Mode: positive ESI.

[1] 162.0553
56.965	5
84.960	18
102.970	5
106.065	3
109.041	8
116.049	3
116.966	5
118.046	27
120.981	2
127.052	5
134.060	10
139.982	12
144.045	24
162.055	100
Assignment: Ion formula probably C9H8NO2+. Eluted at 0.9 min.

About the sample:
Species: Homo sapiens
Mass spectrometer: Q Exactive
Study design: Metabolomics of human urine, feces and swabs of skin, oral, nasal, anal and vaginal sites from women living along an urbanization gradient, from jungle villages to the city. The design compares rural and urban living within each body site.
Extract: ethanol-water (9:1)
Method: C18 positive ESI, Q Exactive
Material: vagina
Clinical group: healthy
Title: Amerindians UrbanizationGradient
Tags: feces, urine, skin, urban
Repository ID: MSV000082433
